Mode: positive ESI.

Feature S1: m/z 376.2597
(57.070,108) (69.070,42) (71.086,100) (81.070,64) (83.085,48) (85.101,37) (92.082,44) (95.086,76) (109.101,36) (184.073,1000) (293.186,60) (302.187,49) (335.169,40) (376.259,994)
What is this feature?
Low-mass fragments fit 95.086 C7H11+, 81.070 C6H9+, 71.086 C5H11+, 57.070 C4H9+. No confident formula. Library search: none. Retention 14.1 min.

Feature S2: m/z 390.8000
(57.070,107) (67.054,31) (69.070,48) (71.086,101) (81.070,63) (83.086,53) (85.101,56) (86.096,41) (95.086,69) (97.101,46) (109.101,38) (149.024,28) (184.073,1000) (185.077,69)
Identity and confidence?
Low-mass fragments fit 95.086 C7H11+, 85.101 C6H13+, 83.086 C6H11+, 81.070 C6H9+, 71.086 C5H11+, 57.070 C4H9+. No confident formula. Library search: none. Retention 14.0 min.

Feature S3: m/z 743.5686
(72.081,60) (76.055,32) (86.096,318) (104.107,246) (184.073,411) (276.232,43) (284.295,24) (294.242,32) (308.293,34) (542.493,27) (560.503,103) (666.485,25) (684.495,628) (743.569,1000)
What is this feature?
Precursor loses C3H9N to 684.495. Low-mass fragments fit 104.107 C5H14NO+, 86.096 C5H12N+, 72.081 C4H10N+. Often a marker: 104.107 (choline); isomers are possible. No confident formula. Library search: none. Retention 14.3 min.

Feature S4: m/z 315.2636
(56.053,45) (67.054,59) [C5H7+] (81.070,57) [C6H9+] (107.085,69) [C8H11+] (109.101,111) [C8H13+] (121.101,54) [C9H13+] (135.117,89) [C10H15+] (211.164,59) (236.237,265) [C16H30N+ (CH5NO3 lost)] (254.247,1000) [C16H32NO+ (CH3NO2 lost)] (262.009,54) (277.216,121)
Identity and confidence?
Ion formula probably C17H35N2O3+. Retention 14.8 min.
Ranked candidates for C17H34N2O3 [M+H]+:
- 16-(carbamoylamino)hexadecanoic acid, NC(=O)NCCCCCCCCCCCCCCCC(=O)O (0.38)
- other (0.62)

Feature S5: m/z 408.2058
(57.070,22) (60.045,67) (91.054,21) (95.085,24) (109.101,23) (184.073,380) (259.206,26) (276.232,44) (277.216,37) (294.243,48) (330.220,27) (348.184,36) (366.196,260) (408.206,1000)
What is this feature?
Precursor loses C2H2O to 366.196. Low-mass fragments fit 109.101 C8H13+, 95.085 C7H11+, 91.054 C7H7+, 60.045 C2H6NO+, 57.070 C4H9+. No confident formula. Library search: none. Retention 14.7 min.

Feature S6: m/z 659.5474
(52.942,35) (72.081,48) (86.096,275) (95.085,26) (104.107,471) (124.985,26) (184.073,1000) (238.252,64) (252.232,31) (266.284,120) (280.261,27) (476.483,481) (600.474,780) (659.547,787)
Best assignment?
Precursor loses C3H9N to 600.474. Tentative formulas, best first: C37H76N2O5P+, score 0.60. Top candidate: [M+H]+ of C37H75N2O5P. Assuming C37H76N2O5P+: fragment formulas: 600.474 C34H67NO5P+, 476.483 C32H62NO+, 266.284 C18H36N+, 238.252 C16H32N+, 184.073 C5H15NO4P+, 104.107 C5H14NO+, 86.096 C5H12N+, 72.081 C4H10N+. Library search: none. Retention 14.9 min.

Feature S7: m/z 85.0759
(56.012,42) (57.045,105) [C2H5N2+ (C2H4 lost)] (58.065,161) [C3H8N+ (HCN lost)] (67.880,46) (68.050,218) [C4H6N+ (NH3 lost)] (71.030,44) (85.076,1000) [C4H9N2+ precursor]
Which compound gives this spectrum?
Composition C4H9N2+; not identified further. This scan alone may not settle the call. Retention 14.8 min.
Ranked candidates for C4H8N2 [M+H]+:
- 4-aminobutanenitrile, N#CCCCN (0.10)
- 2-methylpropane-1,3-diimine, CC(C=N)C=N (0.03)
- other (0.87)

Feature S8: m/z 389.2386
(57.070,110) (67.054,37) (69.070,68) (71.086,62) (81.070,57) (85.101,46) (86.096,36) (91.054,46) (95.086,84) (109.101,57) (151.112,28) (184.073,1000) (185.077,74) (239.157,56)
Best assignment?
Low-mass fragments fit 109.101 C8H13+, 95.086 C7H11+, 81.070 C6H9+, 71.086 C5H11+, 69.070 C5H9+, 57.070 C4H9+. No confident formula. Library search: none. Retention 13.9 min.

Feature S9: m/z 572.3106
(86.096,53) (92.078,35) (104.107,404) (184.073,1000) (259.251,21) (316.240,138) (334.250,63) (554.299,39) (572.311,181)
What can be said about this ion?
Low-mass fragments fit 104.107 C5H14NO+, 86.096 C5H12N+. Often a marker: 104.107 (choline); isomers are possible. Tentative formulas, best first: C34H42N3O5+, score 0.36. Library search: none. Retention 14.4 min.

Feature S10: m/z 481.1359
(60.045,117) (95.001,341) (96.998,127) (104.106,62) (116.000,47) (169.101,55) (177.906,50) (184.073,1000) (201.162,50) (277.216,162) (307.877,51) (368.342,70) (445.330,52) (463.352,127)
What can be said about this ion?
Low-mass fragments fit 169.101 C13H13+, 104.106 C5H14NO+, 60.045 C2H6NO+. No confident formula. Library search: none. Retention 14.7 min.

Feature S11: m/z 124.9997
(69.070,91) (82.065,37) (83.060,67) (84.044,133) (84.080,35) (98.984,744) [H4O4P+ (C2H2 lost)] (116.972,78) (125.000,1000) [C2H6O4P+ precursor]
Identity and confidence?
Ion formula probably C2H6O4P+. May be an in-source fragment. Retention 14.1 min.

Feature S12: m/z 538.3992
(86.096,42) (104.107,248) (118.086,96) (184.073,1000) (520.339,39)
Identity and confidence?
Low-mass fragments fit 118.086 C5H12NO2+, 104.107 C5H14NO+. Often a marker: 104.107 (choline); isomers are possible. No confident formula. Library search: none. Retention 14.1 min.

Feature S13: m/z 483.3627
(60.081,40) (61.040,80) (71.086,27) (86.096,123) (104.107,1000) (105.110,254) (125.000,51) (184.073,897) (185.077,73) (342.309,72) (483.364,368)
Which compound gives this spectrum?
Ion formula probably C24H53NO6P+. The selected precursor is its M+1 isotope peak. Retention 14.0 min.

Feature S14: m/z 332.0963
(91.054,20) [C7H7+] (116.026,130) [C5H7ClN+] (158.096,79) [C11H12N+] (181.916,21) (235.135,286) [C17H17N+•] (260.143,176) (266.183,18) (296.120,24) [C19H19ClN+ (HCl lost)] (301.133,16) (309.058,17) (332.096,1000) [C19H20Cl2N+ precursor]
Annotation?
Ion formula probably C19H20Cl2N+. Retention 15.2 min.
Ranked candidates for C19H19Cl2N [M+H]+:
- CC1CC(c2ccccc2)(c2ccccc2)C(C(C)(Cl)Cl)=N1 (0.30)
- CC(C)c1ccc2c(c1)CCC(Cl)(c1ccccc1)C(Cl)=N2 (0.06)
- 2,3-dichloro-3-phenyl-7-propyl-4,5-dihydro-1-benzazepine, CCCc1ccc2c(c1)CCC(Cl)(c1ccccc1)C(Cl)=N2 (0.04)
- other (0.60)

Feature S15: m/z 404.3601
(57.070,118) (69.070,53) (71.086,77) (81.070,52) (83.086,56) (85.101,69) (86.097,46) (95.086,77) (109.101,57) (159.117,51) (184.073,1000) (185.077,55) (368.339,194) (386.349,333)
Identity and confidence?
Precursor loses H2O to 386.349, 2 H2O to 368.339. Low-mass fragments fit 159.117 C12H15+, 109.101 C8H13+, 95.086 C7H11+, 85.101 C6H13+, 83.086 C6H11+, 81.070 C6H9+, 71.086 C5H11+, 69.070 C5H9+, 57.070 C4H9+. Tentative formulas, best first: C23H47N3NaO+, score 0.08. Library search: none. Retention 14.3 min.

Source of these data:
Species: Homo sapiens
Method: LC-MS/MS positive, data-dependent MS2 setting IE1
Material: plasma
Data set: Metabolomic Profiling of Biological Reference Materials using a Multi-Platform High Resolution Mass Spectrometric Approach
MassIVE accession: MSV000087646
